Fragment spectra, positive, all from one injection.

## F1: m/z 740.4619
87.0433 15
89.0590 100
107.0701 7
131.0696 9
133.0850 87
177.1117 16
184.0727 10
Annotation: [M+NH4]+ of C32H66O17, probably HO-PEG16-OH, OCCOCCOCCOCCOCCOCCOCCOCCOCCOCCOCCOCCOCCOCCOCCOCCO. Likely class: Organooxygen compounds. Estimated probability 0.82. RT = 4.6 min.
Ranked candidates for C32H66O17 [M+NH4]+: HO-PEG16-OH, OCCOCCOCCOCCOCCOCCOCCOCCOCCOCCOCCOCCOCCOCCOCCOCCO, p=0.82; none of these, p=0.18
Assigned peaks: 87.0433 = C4H7O2+; 89.0590 = C4H9O2+ from *CCOCCO; 107.0701 = C4H11O3+ from *OCCOCCO; 131.0696 = C6H11O3+; 133.0850 = C6H13O3+ from *CCOCCOCCO; 177.1117 = C8H17O4+ from *CCOCCOCCOCCO; 184.0727 = C9H12O4+•

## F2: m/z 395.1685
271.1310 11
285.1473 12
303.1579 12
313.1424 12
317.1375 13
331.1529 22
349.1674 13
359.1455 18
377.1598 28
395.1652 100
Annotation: Likely formula C20H26O8 ([M+H]+, ion C20H27O8+). Estimated probability 0.84. RT = 4.8 min.
Assigned peaks: 271.1310 = C17H19O3+; 285.1473 = C18H21O3+; 303.1579 = C18H23O4+; 359.1455 = C20H23O6+; 395.1652 = C20H27O8+ precursor

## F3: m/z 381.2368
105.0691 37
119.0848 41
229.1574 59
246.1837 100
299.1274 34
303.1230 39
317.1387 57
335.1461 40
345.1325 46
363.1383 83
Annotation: Low-mass fragments fit 119.0848 C9H11+, 105.0691 C8H9+. RT = 4.7 min

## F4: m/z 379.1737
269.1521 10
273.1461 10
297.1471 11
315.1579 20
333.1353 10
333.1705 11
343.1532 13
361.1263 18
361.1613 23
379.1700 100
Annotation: Losses from the precursor: H2O to 361.1613. RT = 4.8 min

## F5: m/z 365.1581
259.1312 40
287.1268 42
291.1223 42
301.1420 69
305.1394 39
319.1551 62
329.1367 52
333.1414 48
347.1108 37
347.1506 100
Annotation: Losses from the precursor: 2 H2O to 329.1367, CH2O2 + H2O to 301.1420. RT = 4.4 min

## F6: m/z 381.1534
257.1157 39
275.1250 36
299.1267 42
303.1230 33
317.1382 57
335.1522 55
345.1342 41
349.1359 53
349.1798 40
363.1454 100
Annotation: Not annotated. RT = 4.1 min

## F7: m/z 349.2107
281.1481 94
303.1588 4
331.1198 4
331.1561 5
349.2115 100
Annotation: Ion formula C19H29N2O4+; adduct and structure open. This scan alone may not settle the call. Estimated probability 0.97. RT = 4.5 min.
Assigned peaks: 281.1481 = C14H21N2O4+; 349.2115 = C19H29N2O4+ precursor

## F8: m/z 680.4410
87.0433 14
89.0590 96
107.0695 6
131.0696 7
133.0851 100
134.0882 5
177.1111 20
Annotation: Likely formula C30H62O15 ([M+NH4]+, ion C30H66NO15+). Estimated probability 0.87. RT = 4.3 min.
Ranked candidates for C30H62O15 [M+NH4]+: CCOCCOCCOCCOCCOCCOCCOCCOCCOCCOCCOCCOCCOCCOCCO, p=0.43; OCCOCCOCCOCCOCCOCCOCCCCOCCOCCOCCOCCOCCOCCOCCO, p=0.17; none of these, p=0.40
Assigned peaks: 87.0433 = C4H7O2+; 89.0590 = C4H9O2+; 107.0695 = C4H11O3+; 131.0696 = C6H11O3+; 133.0851 = C6H13O3+; 177.1111 = C8H17O4+

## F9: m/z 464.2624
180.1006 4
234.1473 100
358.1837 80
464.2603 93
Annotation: Ion formula probably C25H38NO7+. Estimated probability 0.54. RT = 4.6 min.
Assigned peaks: 180.1006 = C10H14NO2+; 234.1473 = C14H20NO2+; 358.1837 = C17H28NO7+; 464.2603 = C25H38NO7+ precursor

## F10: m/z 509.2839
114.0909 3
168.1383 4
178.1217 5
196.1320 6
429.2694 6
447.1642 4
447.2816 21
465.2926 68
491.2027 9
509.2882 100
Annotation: Losses from the precursor: CO2 to 465.2926. Low-mass fragments fit 114.0909 C6H12NO+. RT = 4.4 min

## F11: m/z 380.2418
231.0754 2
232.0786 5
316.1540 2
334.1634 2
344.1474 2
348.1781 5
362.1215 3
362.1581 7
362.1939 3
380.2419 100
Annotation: Ion formula probably C21H34NO5+. This ion alone may not settle the call. RT = 4.2 min

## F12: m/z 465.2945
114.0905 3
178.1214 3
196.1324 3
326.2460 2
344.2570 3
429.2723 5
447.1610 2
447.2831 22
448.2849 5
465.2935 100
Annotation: Ion formula C25H41N2O6+; adduct and structure open. This scan alone may not settle the call. Estimated probability 0.96. RT = 4.5 min.
Assigned peaks: 114.0905 = C6H12NO+; 178.1214 = C11H16NO+; 196.1324 = C11H18NO2+; 326.2460 = C22H32NO+; 344.2570 = C22H34NO2+; 429.2723 = C25H37N2O4+; 447.2831 = C25H39N2O5+; 465.2935 = C25H41N2O6+ precursor

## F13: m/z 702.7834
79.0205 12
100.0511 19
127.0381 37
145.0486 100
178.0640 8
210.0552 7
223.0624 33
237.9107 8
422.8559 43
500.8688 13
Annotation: Low-mass fragments fit 145.0486 C6H9O4+, 127.0381 C6H7O3+. RT = 4.6 min

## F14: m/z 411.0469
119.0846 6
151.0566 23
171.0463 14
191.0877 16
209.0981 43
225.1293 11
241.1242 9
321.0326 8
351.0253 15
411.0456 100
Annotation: Losses from the precursor: C2H4O2 to 351.0253. Tentative formulas, best first: C16H20BrN4O2S+ (86% of fragment height). The first would be C16H19BrN4O2S as [M+H]+. Assuming C16H20BrN4O2S+: main product ions: 351.0253 C14H16BrN4S+, 321.0326 C13H14BrN4O+, 209.0981 C12H17OS+, 191.0877 C12H15S+, 171.0463 C8H11O2S+, 151.0566 C9H11S+, 119.0846 C9H11+. RT = 4.6 min

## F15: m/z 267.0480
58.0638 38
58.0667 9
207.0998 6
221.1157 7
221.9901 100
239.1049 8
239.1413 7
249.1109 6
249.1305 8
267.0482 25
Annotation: [M+H]+ of C12H15BrN2; best candidate, uncertain: 5-Bromo-DMT, CN(C)CCc1c[nH]c2ccc(Br)cc12. Likely class: Indoles and derivatives. Estimated probability 0.51. RT = 4.4 min.
Ranked candidates for C12H15BrN2 [M+H]+: 5-Bromo-DMT, CN(C)CCc1c[nH]c2ccc(Br)cc12, p=0.51; 2-(6-bromo-1H-indol-3-yl)-N,N-dimethylethanamine, CN(C)CCc1c[nH]c2cc(Br)ccc12, p=0.10; none of these, p=0.39
Assigned peaks: 58.0638 = C3H8N+; 221.9901 = C10H9BrN+; 267.0482 = C12H16BrN2+ precursor

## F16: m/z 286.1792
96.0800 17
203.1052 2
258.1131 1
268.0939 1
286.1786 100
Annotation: Likely formula C18H23NO2 ([M+H]+, ion C18H24NO2+). Estimated probability 0.79. RT = 4.3 min.
Assigned peaks: 96.0800 = C6H10N+; 203.1052 = C13H15O2+; 286.1786 = C18H24NO2+ precursor

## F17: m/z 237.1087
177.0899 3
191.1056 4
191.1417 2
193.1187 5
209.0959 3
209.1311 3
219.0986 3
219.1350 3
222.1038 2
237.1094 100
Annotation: Ion formula probably C11H18NaO4+. RT = 4.3 min

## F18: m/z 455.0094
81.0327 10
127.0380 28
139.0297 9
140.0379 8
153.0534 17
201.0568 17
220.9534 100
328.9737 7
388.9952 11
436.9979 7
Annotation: Low-mass fragments fit 153.0534 C8H9O3+, 127.0380 C6H7O3+, 81.0327 C5H5O+. RT = 4.6 min

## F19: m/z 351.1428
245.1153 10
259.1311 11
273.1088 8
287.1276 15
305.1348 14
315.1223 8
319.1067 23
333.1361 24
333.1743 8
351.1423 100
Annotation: Ion formula C18H23O7+; adduct and structure open. This scan alone may not settle the call. RT = 4.5 min

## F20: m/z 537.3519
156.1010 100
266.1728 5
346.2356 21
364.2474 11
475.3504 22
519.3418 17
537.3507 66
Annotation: Ion formula probably C29H49N2O7+. Estimated probability 0.85. RT = 4.4 min.
Assigned peaks: 156.1010 = C8H14NO2+; 266.1728 = C15H24NO3+; 346.2356 = C21H32NO3+; 475.3504 = C28H47N2O4+; 537.3507 = C29H49N2O7+ precursor

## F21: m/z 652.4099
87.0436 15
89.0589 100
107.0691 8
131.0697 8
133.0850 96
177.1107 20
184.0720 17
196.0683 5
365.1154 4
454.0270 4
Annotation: [M+NH4]+ of C28H58O15, probably HO-PEG14-OH, OCCOCCOCCOCCOCCOCCOCCOCCOCCOCCOCCOCCOCCOCCO. Likely class: Organooxygen compounds. Estimated probability 0.84. RT = 4.3 min.
Ranked candidates for C28H58O15 [M+NH4]+: HO-PEG14-OH, OCCOCCOCCOCCOCCOCCOCCOCCOCCOCCOCCOCCOCCOCCO, p=0.84; none of these, p=0.16
Assigned peaks: 87.0436 = C4H7O2+; 89.0589 = C4H9O2+ from *CCOCCO; 107.0691 = C4H11O3+ from *OCCOCCO; 131.0697 = C6H11O3+; 133.0850 = C6H13O3+ from *CCOCCOCCO; 177.1107 = C8H17O4+ from *CCOCCOCCOCCO; 184.0720 = C9H12O4+•

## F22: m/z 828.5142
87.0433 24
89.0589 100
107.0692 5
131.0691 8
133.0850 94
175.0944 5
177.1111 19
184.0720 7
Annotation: [M+NH4]+ of C36H74O19; best candidate, uncertain: OCCOCCOCCOCCOCCOCCOCCOCCOCCOCCOCCOCCOCCOCCOCCOCCOCCOCCO. Likely class: Organooxygen compounds. Estimated probability 0.70. RT = 4.8 min.
Ranked candidates for C36H74O19 [M+NH4]+: OCCOCCOCCOCCOCCOCCOCCOCCOCCOCCOCCOCCOCCOCCOCCOCCOCCOCCO, p=0.70; none of these, p=0.30
Assigned peaks: 87.0433 = C4H7O2+; 89.0589 = C4H9O2+; 107.0692 = C4H11O3+; 131.0691 = C6H11O3+; 133.0850 = C6H13O3+; 175.0944 = C8H15O4+; 177.1111 = C8H17O4+

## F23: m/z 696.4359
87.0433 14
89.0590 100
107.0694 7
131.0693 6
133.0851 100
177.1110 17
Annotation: [M+NH4]+ of C30H62O16, probably HO-PEG15-OH, OCCOCCOCCOCCOCCOCCOCCOCCOCCOCCOCCOCCOCCOCCOCCO. Estimated probability 0.89. RT = 4.4 min.
Ranked candidates for C30H62O16 [M+NH4]+: HO-PEG15-OH, OCCOCCOCCOCCOCCOCCOCCOCCOCCOCCOCCOCCOCCOCCOCCO, p=0.89; none of these, p=0.11
Assigned peaks: 87.0433 = C4H7O2+; 89.0590 = C4H9O2+ from *CCOCCO; 107.0694 = C4H11O3+ from *OCCOCCO; 131.0693 = C6H11O3+; 133.0851 = C6H13O3+ from *CCOCCOCCO; 177.1110 = C8H17O4+ from *CCOCCOCCOCCO

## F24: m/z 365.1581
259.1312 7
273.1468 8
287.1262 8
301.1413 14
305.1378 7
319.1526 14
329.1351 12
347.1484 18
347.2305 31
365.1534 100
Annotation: Likely formula C19H24O7 ([M+H]+, ion C19H25O7+). Estimated probability 0.93. RT = 4.8 min.
Assigned peaks: 259.1312 = C16H19O3+; 273.1468 = C17H21O3+; 287.1262 = C17H19O4+; 301.1413 = C18H21O4+; 319.1526 = C18H23O5+; 329.1351 = C19H21O5+; 365.1534 = C19H25O7+ precursor

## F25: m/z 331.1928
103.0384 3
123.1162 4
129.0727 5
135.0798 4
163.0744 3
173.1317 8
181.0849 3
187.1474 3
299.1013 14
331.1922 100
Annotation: Low-mass fragments fit 173.1317 C13H17+, 123.1162 C9H15+, 103.0384 C4H7O3+. RT = 4.2 min

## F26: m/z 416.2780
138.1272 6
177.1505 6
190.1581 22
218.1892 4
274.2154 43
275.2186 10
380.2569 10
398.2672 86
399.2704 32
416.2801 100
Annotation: Losses from the precursor: H2O to 398.2672. Low-mass fragments fit 138.1272 C9H16N+. RT = 4.7 min

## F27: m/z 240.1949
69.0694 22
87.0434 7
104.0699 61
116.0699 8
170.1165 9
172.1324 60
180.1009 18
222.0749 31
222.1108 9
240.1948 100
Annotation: Likely formula C14H25NO2 ([M+H]+, ion C14H26NO2+). Estimated probability 0.81. RT = 4.2 min.
Ranked candidates for C14H25NO2 [M+H]+: CC(C)=CCN(CC=C(C)C)CCCC(=O)O (in silico), p=0.11; none of these, p=0.89
Assigned peaks: 69.0694 = C5H9+; 87.0434 = C4H7O2+; 104.0699 = C4H10NO2+; 116.0699 = C5H10NO2+; 170.1165 = C9H16NO2+; 172.1324 = C9H18NO2+; 240.1948 = C14H26NO2+ precursor

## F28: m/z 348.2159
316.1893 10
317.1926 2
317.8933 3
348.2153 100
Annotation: Ion formula probably C20H30NO4+. Estimated probability 0.74. RT = 4.2 min.
Assigned peaks: 316.1893 = C19H26NO3+; 348.2153 = C20H30NO4+ precursor

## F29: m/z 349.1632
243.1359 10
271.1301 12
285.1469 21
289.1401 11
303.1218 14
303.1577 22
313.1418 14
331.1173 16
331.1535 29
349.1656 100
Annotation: Losses from the precursor: 2 H2O to 313.1418, CH2O2 to 303.1577, C2H4O2 to 289.1401, CH2O2 + H2O to 285.1469. RT = 4.8 min

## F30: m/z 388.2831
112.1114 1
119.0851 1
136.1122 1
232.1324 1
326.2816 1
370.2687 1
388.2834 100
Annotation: Ion formula C24H38NO3+; adduct and structure open. Estimated probability 0.99. RT = 4.6 min.
Assigned peaks: 112.1114 = C7H14N+; 119.0851 = C9H11+; 232.1324 = C14H18NO2+; 326.2816 = C23H36N+; 388.2834 = C24H38NO3+ precursor

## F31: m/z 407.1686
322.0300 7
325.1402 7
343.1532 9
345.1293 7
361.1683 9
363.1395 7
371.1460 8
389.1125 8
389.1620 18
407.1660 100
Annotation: Likely formula C21H26O8 ([M+H]+, ion C21H27O8+). RT = 4.5 min

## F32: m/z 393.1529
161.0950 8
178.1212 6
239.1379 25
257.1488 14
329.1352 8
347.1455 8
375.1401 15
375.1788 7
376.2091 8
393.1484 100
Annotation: Losses from the precursor: H2O to 375.1401, CH2O2 to 347.1455, CH2O2 + H2O to 329.1352. RT = 4.7 min

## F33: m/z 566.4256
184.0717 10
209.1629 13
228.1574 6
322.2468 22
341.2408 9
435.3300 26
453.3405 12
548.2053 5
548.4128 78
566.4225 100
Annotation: Likely formula C30H55N5O5 ([M+H]+, ion C30H56N5O5+). Estimated probability 0.81. RT = 4.4 min.
Ranked candidates for C30H55N5O5 [M+H]+: O=C1CCCCCNC(=O)CCCCCNC(=O)CCCCCNC(=O)CCCCCNC(=O)CCCCCN1, p=0.45; none of these, p=0.55
Assigned peaks: 184.0717 = C9H12O4+•; 209.1629 = C12H21N2O+; 228.1574 = C12H22NO3+; 322.2468 = C18H32N3O2+; 341.2408 = C18H33N2O4+; 435.3300 = C24H43N4O3+; 453.3405 = C24H45N4O4+; 548.4128 = C30H54N5O4+; 566.4225 = C30H56N5O5+ precursor

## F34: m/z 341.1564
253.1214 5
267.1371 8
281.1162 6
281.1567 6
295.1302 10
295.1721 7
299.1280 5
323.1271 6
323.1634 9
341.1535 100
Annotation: Ion formula probably C15H26NaO7+. This ion alone may not settle the call. RT = 4.9 min

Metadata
Source given for the study: environmental samples
Acquired on: LTQ Orbitrap Elite
Sample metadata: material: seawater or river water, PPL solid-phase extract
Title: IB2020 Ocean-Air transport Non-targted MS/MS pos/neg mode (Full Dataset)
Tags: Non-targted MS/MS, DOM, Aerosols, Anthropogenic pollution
